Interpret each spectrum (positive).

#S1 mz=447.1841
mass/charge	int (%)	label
177.0542	8	C10H9O3+
219.0173	2
299.0632	3
315.1422	11	C13H24NaO7+
353.0665	3
447.1843	100	C18H32NaO11+ precursor
What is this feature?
Best ion formula, uncertain: C18H32NaO11+. (p = 0.55). Retention 3.0 min.

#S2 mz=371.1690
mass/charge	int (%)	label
117.0330	6	C8H5O+
145.0285	25	C9H5O2+
147.0437	5	C9H7O2+
149.0585	8
177.0548	37	C10H9O3+
247.9301	3
371.1699	100	C18H27O8+ precursor
Which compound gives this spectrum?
Best ion formula, uncertain: C18H27O8+. (p = 0.63). Retention 3.0 min.

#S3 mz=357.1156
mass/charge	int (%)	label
98.9751	4
158.9976	5
177.0545	3
201.0360	4
203.0530	7	C6H12NaO6+
227.0501	8
243.0469	12	C8H12NaO7+
245.0626	18	C8H14NaO7+
271.0440	6
271.1158	5	C11H20NaO6+ (loss of C3H2O3)
287.0379	67	C9H12NaO9+ (loss of C5H10)
289.0531	100	C9H14NaO9+ (loss of C5H8)
290.0568	4
291.0595	4
313.1210	6
357.1155	41	C14H22NaO9+ precursor
Annotation?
C14H22NaO9+; most likely C14H22O9 as [M+Na]+. No structure assigned. (p = 0.86). Retention 3.2 min.
Ranked candidates for C14H22O9 [M+Na]+: C=CC(C)(C)OC1OC(COC(=O)CC(=O)O)C(O)C(O)C1O (in silico): 0.09; CC(C)=CCOC1OC(COC(=O)CC(=O)O)C(O)C(O)C1O (in silico): 0.03; not listed: 0.88

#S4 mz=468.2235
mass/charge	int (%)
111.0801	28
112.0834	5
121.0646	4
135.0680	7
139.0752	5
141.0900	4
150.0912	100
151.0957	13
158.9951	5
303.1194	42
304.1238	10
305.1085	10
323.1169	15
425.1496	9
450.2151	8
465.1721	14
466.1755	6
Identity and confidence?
Small ions: 150.0912 C9H12NO+, 111.0801 C7H11O+. Formula: undetermined. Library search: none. Retention 3.2 min.

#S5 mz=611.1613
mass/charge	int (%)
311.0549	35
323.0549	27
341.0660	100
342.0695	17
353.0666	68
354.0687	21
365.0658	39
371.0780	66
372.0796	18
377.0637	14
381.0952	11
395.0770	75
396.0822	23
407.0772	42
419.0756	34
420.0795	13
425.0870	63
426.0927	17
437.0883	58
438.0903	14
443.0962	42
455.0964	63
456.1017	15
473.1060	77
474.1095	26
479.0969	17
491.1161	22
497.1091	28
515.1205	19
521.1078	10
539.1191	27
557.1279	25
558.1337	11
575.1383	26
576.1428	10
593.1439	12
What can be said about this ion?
Ion formula C27H31O16+; adduct and structure open. Retention 3.2 min.

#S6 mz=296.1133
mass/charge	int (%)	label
88.0406	17
102.0552	26	C4H8NO2+
107.0482	100	C7H7O+
116.0695	52
136.0763	5	C8H10NO+
137.0614	7
162.0753	19	C6H12NO4+
What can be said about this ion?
C14H18NO6+; most likely C14H17NO6 as [M+H]+. No structure assigned. Class: Carboxylic acids and derivatives. A better scan would help confirm this. (p = 0.92). Retention 3.3 min.
Ranked candidates for C14H17NO6 [M+H]+: O=C(CCC(O)C(=O)O)NC(Cc1ccccc1)C(=O)O (in silico): 0.18; 2-[[(1R)-1-carboxy-2-phenylethyl]amino]pentanedioic acid, O=C(O)CCC(NC(Cc1ccccc1)C(=O)O)C(=O)O: 0.03; not listed: 0.79

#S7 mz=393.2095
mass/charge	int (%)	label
109.0273	4	C6H5O2+
127.0386	4	C6H7O3+
159.0276	4	C6H7O5+
169.1203	12	C8H18NaO2+
177.1323	4
393.2089	100	C16H34NaO9+ precursor
What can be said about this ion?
Likely Octaethylene glycol, OCCOCCOCCOCCOCCOCCOCCOCCO (C16H34O9, [M+Na]+). Class: Organooxygen compounds. Another ion of the same compound would help confirm this. (p = 0.81). Retention 3.4 min.

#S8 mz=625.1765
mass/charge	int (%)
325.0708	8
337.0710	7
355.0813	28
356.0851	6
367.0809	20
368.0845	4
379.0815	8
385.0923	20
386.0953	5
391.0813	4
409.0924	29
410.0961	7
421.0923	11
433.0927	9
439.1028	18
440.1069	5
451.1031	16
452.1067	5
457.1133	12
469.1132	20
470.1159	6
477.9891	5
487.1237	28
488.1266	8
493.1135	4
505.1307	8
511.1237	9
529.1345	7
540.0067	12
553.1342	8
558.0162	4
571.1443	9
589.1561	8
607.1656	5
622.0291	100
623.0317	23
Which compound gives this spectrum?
Ion formula C28H33O16+; adduct and structure open. Much of the strong signal is not assigned to this ion. Retention 3.5 min.

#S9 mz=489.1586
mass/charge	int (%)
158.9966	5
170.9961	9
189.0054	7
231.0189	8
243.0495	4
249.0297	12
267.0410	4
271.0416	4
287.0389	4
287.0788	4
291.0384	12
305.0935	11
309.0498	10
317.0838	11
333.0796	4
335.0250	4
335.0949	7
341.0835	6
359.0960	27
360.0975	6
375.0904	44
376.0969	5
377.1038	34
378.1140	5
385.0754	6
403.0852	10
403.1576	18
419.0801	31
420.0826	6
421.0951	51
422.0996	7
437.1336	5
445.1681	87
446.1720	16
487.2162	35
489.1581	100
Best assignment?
Neutral losses: CO2 to 445.1681, C5H8 to 421.0951, C3H2O3 to 403.1576. Formula: undetermined. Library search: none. Retention 3.5 min.

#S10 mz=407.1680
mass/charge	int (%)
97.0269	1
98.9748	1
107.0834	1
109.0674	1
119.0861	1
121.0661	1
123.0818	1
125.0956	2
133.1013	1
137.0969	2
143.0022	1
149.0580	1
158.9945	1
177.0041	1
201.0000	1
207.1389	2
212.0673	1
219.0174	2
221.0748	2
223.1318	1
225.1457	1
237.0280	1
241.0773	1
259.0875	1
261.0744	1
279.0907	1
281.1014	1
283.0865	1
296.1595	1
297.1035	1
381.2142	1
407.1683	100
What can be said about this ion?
Ion formula C19H28NaO8+; adduct and structure open. Another ion of the same compound would help confirm this. Retention 3.6 min.

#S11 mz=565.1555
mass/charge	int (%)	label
271.0597	4	C15H11O5+
283.0603	27	C16H11O5+
284.0648	5
295.0594	4	C17H11O5+
313.0709	100	C17H13O6+
314.0738	19
323.0915	4
337.0709	27	C19H13O6+
338.0747	5
343.0815	8	C18H15O7+
349.0718	4
351.0859	4	C20H15O6+
367.0813	13	C20H15O7+
368.0840	3
379.0816	14
380.0856	4
397.0922	33	C21H17O8+
398.0947	7
415.1024	40	C21H19O9+
416.1063	10
433.1132	56	C21H21O10+
434.1169	13
565.1553	15	C26H29O14+ precursor
Identity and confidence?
[M+H]+ of C26H28O14; a weak lead is O=c1cc(-c2ccc(O)cc2)oc2c(C3OC(CO)C(O)C(O)C3OC3OC(CO)C(O)C3O)c(O)cc(O)c12 or something close to it. Class: Flavonoids. (p = 0.52). Retention 3.7 min.
Ranked candidates for C26H28O14 [M+H]+: Isovitexin 2''-O-arabinoside, O=c1cc(-c2ccc(O)cc2)oc2cc(O)c(C3OC(CO)C(O)C(O)C3OC3OCC(O)C(O)C3O)c(O)c12: 0.10; O=c1cc(-c2ccc(O)cc2)oc2c(C3OC(CO)C(O)C(O)C3OC3OCC(O)C(O)C3O)c(O)cc(O)c12: 0.06; O=c1cc(-c2ccc(O)cc2)oc2c(C3OC(CO)C(O)C(O)C3OC3OC(CO)C(O)C3O)c(O)cc(O)c12: 0.04; not listed: 0.80

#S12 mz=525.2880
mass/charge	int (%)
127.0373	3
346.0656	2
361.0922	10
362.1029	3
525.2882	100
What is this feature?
Best ion formula, uncertain: C22H46NaO12+. Another ion of the same compound would help confirm this. Retention 3.7 min.

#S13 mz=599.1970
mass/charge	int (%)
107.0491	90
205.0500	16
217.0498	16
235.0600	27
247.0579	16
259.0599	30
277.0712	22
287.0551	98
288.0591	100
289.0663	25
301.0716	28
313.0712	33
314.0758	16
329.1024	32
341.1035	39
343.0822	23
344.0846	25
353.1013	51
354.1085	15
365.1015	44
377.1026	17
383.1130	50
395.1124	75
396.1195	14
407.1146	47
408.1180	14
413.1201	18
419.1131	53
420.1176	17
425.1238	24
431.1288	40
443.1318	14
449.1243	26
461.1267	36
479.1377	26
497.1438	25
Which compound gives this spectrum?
Ion formula C27H35O15+; adduct and structure open. Retention 3.8 min.

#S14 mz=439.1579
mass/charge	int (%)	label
169.1219	23	C10H17O2+
170.1257	3
201.0070	3
219.0179	6
227.0538	3
229.1219	3
237.0271	7
321.1054	3
335.1432	3
339.1118	7
353.1572	50	C16H26NaO7+ (loss of C3H2O3)
354.1590	11
357.1224	3
369.1208	11
377.1575	3
387.1325	25
388.1351	5
395.1684	92	C18H28NaO8+ (loss of CO2)
396.1713	17
429.1385	3
439.1571	100
Identity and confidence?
C19H28NaO10+; most likely C19H28O10 as [M+Na]+. No structure assigned. A better scan would help confirm this. (p = 0.77). Retention 3.8 min.

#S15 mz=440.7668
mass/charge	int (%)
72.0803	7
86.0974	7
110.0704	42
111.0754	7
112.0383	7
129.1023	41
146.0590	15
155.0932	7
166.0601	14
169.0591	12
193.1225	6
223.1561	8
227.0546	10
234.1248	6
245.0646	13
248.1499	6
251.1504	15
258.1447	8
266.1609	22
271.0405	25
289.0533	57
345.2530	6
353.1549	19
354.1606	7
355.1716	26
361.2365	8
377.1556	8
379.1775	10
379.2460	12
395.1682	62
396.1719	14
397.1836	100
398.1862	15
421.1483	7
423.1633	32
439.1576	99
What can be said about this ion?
Small ions: 129.1023 C6H13N2O+, 72.0803 C4H10N+. Formula: undetermined. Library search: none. Retention 3.9 min.

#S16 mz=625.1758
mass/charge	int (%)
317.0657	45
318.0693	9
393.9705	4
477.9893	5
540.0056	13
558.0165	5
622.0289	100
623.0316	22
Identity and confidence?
Ion formula C28H33O16+; adduct and structure open. Much of the strong signal is not assigned to this ion. Retention 4.0 min.

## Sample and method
Source given for the study: food metagenome
Instrument: maXis
Study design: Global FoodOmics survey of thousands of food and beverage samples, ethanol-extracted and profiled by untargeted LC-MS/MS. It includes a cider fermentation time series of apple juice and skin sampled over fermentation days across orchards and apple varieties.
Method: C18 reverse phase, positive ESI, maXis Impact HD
Material: food
Extract: ethanol-water
Data set: GFOP - Food - Plate1-26;28
Accession: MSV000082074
